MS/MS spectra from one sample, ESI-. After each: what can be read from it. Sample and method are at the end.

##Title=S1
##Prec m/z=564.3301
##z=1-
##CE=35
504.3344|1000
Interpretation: Tentative composition C27H51NO9P-. This scan alone may not settle the call. Observed at 82.3 min.

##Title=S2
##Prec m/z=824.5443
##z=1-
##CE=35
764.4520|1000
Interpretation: Tentative composition C45H79NO10P-. This scan alone may not settle the call. Some main peaks are unassigned, so the spectrum may be mixed. Observed at 82.3 min.

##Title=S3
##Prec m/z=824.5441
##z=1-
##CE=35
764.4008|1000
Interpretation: Tentative composition C45H79NO10P-. This scan alone may not settle the call. Some main peaks are unassigned, so the spectrum may be mixed. Observed at 82.3 min.

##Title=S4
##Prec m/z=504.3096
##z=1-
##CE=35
224.1053|30
279.3057|1000 [C20H39-]
Interpretation: Tentative composition C25H47NO7P-. Another ion of the same compound would help confirm this. Confidence 0.69. Observed at 82.2 min.

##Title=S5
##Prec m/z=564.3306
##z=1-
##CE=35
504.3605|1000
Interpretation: Tentative composition C27H51NO9P-. This scan alone may not settle the call. Some main peaks are unassigned, so the spectrum may be mixed. Observed at 81.8 min.

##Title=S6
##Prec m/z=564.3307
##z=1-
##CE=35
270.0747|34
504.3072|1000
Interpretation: Tentative composition C27H51NO9P-. This scan alone may not settle the call. Observed at 81.8 min.

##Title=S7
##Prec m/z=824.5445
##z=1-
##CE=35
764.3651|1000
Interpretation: Tentative composition C45H79NO10P-. This scan alone may not settle the call. Some main peaks are unassigned, so the spectrum may be mixed. Observed at 82.2 min.

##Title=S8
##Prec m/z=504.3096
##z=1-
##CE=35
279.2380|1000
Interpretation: Tentative composition C25H47NO7P-. Another ion of the same compound would help confirm this. Observed at 81.9 min.

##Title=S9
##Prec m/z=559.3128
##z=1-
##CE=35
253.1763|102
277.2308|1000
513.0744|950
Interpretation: Tentative composition C28H47O11-. This scan alone may not settle the call. Some main peaks are unassigned, so the spectrum may be mixed. Observed at 81.5 min.

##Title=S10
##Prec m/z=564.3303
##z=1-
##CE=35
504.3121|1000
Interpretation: Tentative composition C27H51NO9P-. This scan alone may not settle the call. Observed at 81.9 min.

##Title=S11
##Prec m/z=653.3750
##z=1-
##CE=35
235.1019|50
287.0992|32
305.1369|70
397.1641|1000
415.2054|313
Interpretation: Tentative composition C31H57O14-. This scan alone may not settle the call. Some main peaks are unassigned, so the spectrum may be mixed. Observed at 81.4 min.

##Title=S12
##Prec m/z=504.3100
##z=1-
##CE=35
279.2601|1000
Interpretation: Tentative composition C25H47NO7P-. Another ion of the same compound would help confirm this. Observed at 81.8 min.

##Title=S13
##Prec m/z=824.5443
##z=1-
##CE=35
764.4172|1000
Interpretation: Tentative composition C45H79NO10P-. This scan alone may not settle the call. Some main peaks are unassigned, so the spectrum may be mixed. Observed at 81.7 min.

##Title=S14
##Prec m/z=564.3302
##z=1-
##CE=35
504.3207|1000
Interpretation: Ion formula C27H51NO9P-; adduct and structure open. Likely class: Glycerophospholipids. This scan alone may not settle the call. Confidence 0.92. Observed at 82.3 min.

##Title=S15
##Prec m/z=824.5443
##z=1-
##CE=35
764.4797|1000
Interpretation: Tentative composition C43H80NNaO10P-. Another ion of the same compound would help confirm this. Observed at 81.7 min.

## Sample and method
Listed for the study as a whole: Petroselinum crispum, blank sample
Acquired on: LTQ-FT (Thermo Fisher Scientific)
Sample metadata: tissue: shoot; cultivar: Paramount; organism: Petroselinum crispum
Title: LC-MS analysis of parsley
